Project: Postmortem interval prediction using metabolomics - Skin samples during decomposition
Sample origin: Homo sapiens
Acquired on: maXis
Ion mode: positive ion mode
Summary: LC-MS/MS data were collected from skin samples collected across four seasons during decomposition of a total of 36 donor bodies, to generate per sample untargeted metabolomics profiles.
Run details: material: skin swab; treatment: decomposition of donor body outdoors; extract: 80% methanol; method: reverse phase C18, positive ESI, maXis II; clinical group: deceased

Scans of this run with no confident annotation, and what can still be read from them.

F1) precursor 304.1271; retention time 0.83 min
89.023/0.023 C3H5O3+; 108.884/0.027; 109.052/0.029; 110.070/0.422 C5H8N3+; 111.049/0.031; 111.071/0.022; 121.088/0.021 C5H13O3+; 131.054/0.047; 153.038/0.022; 156.075/0.228 C6H10N3O2+; 180.084/0.034; 182.053/0.395; 183.052/0.049; 212.954/0.026; 258.120/0.053; 268.082/0.031; 284.101/0.022; 286.064/0.023; 286.118/0.315 C15H16N3O3+ loss of H2O; 287.123/0.103; 288.124/0.048; 304.126/1.000 C15H18N3O4+ (precursor)
What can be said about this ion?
C15H18N3O4+; most likely C15H17N3O4 as [M+H]+. No structure assigned. A better scan would help confirm this.

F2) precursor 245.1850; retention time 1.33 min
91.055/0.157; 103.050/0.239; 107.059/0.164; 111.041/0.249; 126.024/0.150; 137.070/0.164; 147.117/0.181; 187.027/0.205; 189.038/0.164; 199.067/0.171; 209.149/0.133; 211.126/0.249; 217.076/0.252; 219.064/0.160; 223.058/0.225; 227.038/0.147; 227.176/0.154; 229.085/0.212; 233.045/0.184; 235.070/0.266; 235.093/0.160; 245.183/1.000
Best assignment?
Neutral losses: H2O to 227.176.

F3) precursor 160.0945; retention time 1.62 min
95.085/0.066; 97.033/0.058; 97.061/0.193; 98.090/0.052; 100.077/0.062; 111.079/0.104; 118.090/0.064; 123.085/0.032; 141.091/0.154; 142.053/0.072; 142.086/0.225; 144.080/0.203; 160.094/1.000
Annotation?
Neutral losses: H2O to 142.086.

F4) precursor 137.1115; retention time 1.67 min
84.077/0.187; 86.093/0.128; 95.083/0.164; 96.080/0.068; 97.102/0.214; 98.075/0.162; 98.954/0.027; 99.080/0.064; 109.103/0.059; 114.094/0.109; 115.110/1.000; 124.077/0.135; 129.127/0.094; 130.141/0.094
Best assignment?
No annotation.

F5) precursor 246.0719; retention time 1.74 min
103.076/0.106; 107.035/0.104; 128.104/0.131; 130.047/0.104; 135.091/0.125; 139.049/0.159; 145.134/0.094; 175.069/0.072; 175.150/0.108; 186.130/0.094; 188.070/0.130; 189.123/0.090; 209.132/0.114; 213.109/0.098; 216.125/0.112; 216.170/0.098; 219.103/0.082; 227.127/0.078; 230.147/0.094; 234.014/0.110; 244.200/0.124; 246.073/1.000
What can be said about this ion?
Best ion formula, uncertain: C11H13NNaO4+. This ion alone may not settle the call.

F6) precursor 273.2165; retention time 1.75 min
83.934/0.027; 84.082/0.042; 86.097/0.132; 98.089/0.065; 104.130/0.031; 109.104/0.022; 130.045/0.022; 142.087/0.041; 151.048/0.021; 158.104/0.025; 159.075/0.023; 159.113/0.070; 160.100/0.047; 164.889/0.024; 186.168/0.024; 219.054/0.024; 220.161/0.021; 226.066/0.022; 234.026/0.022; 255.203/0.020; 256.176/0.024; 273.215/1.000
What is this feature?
Low-mass fragments fit 86.097 C5H12N+, 84.082 C5H10N+. Often a marker: 86.097 (leucine or isoleucine immonium), 84.082 (lysine or pipecolate immonium); isomers are possible.

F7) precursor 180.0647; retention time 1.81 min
79.056/0.104; 105.033/1.000 C7H5O+ loss of C2H5NO2; 105.927/0.034; 106.044/0.102; 137.115/0.021; 175.990/0.149; 180.061/0.240
Annotation?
Best ion formula, uncertain: C9H10NO3+. A better scan would help confirm this.

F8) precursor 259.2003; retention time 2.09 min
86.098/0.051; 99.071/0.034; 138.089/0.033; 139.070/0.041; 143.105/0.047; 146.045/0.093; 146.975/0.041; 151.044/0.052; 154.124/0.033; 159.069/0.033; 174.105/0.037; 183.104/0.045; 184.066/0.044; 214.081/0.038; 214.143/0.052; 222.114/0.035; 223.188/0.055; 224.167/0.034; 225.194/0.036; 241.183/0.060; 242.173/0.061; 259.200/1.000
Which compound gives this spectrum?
Best ion formula, uncertain: C13H27N2O3+. A better scan would help confirm this.

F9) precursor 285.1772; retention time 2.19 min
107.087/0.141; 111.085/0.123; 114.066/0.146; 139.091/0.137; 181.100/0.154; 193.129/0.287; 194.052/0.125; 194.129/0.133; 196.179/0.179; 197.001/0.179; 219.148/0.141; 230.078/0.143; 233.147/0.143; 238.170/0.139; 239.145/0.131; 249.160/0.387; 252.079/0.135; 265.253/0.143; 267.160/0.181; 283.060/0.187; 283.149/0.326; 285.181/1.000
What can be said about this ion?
Low-mass fragments fit 107.087 C8H11+.

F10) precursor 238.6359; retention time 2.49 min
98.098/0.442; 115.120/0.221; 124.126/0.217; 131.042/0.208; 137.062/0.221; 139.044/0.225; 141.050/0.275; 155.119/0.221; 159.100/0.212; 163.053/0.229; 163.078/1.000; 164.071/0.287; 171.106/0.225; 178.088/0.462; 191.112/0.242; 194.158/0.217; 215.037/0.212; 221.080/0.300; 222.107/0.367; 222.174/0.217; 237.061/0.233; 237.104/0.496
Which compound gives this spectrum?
No annotation.

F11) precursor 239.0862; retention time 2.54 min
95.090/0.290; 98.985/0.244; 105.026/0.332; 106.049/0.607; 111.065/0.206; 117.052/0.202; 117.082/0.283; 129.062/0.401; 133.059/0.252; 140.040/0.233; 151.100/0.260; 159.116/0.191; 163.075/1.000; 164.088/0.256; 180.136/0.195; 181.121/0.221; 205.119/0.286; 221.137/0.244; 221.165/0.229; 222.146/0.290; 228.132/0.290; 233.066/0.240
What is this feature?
Low-mass fragments fit 111.065 C4H7N4+, 106.049 C3H8NO3+.

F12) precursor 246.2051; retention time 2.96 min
100.114/0.024 C6H14N+; 107.078/0.018; 109.099/0.018; 112.110/0.018; 113.095/0.018 C7H13O+; 130.061/0.082; 131.073/0.022; 137.093/0.024; 144.105/0.029; 145.137/0.018; 146.121/0.025; 149.097/0.020; 168.172/0.079; 172.071/0.030; 186.185/0.179 C11H24NO+ loss of C2H4O2; 187.188/0.026; 211.174/0.023; 213.092/0.025; 228.196/0.167 C13H26NO2+ loss of H2O; 229.138/0.028; 229.179/0.037 C13H25O3+ loss of NH3; 246.205/1.000 C13H28NO3+ (precursor)
What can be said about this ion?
C13H28NO3+; most likely C13H27NO3 as [M+H]+. No structure assigned.

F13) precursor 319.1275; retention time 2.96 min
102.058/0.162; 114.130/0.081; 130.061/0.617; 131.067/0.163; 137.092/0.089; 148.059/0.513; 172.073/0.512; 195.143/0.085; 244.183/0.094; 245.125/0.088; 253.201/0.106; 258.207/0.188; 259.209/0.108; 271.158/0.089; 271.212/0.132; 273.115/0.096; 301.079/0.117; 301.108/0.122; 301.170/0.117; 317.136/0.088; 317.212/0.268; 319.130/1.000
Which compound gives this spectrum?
Tentatively 2-[3-(1H-indol-3-yl)propanoylamino]pentanedioic acid, O=C(O)CCC(NC(=O)CCc1c[nH]c2ccccc12)C(=O)O (C16H18N2O5, [M+H]+).

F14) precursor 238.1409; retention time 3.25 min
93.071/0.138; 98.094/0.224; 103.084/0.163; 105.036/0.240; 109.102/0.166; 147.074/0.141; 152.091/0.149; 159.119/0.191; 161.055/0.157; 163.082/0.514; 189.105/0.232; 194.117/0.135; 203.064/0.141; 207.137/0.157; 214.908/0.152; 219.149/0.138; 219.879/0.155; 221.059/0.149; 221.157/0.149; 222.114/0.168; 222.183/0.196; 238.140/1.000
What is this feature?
Ion formula C11H21NNaO3+; adduct and structure open. This ion alone may not settle the call.

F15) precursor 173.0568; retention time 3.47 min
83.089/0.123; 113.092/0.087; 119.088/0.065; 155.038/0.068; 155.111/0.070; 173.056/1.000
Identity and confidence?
Best ion formula, uncertain: C9H10NaO2+. This ion alone may not settle the call.

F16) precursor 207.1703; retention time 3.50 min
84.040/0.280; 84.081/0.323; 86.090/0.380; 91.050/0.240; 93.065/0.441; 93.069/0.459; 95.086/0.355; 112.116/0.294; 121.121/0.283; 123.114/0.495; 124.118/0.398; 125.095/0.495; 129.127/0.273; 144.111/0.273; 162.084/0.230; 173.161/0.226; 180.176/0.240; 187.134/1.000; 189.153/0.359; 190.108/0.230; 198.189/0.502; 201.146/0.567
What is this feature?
Unknown.

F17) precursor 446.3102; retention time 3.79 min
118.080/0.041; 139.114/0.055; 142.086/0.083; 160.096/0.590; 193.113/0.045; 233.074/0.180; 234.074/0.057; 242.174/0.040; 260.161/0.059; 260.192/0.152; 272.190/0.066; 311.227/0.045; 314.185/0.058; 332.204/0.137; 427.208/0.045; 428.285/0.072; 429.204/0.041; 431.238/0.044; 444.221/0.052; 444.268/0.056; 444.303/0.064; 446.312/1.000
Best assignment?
Unassigned.

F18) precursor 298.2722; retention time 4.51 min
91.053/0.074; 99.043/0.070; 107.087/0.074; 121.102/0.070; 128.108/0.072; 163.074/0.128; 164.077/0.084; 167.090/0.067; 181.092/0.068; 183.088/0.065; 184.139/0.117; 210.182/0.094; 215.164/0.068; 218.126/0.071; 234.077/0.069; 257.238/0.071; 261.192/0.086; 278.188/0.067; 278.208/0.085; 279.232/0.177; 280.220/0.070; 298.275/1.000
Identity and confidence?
Best ion formula, uncertain: C18H36NO2+. A better scan would help confirm this.

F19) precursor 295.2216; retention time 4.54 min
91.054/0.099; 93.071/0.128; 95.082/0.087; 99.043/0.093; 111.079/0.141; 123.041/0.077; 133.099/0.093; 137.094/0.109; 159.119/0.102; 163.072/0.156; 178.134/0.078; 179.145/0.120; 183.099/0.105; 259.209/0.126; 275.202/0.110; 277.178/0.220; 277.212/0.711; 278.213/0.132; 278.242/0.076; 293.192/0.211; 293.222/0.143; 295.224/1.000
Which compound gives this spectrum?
Neutral losses: H2O to 277.212. Low-mass fragments fit 93.071 C7H9+.

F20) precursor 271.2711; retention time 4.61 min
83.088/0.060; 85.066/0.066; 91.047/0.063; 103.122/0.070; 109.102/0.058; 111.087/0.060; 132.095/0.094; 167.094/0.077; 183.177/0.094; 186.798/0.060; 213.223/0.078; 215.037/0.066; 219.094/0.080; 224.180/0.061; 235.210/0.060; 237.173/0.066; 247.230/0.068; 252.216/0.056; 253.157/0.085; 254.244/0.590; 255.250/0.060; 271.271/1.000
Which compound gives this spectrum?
Neutral losses: NH3 to 254.244. Low-mass fragments fit 103.122 C5H15N2+.

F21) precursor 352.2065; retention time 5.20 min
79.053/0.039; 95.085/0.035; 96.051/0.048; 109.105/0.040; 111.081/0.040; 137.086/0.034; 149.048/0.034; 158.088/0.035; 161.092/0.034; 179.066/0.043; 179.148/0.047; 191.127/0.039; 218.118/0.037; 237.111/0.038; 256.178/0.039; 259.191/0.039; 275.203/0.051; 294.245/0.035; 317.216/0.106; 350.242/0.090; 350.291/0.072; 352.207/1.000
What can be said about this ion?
Best ion formula, uncertain: C17H31NNaO5+. This ion alone may not settle the call.

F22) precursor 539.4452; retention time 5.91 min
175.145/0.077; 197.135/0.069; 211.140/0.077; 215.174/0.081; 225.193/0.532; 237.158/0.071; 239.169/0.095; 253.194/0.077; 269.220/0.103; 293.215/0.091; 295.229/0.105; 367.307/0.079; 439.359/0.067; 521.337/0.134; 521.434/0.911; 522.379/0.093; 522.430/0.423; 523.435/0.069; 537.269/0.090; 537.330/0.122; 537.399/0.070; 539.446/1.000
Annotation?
Neutral losses: H2O to 521.434.
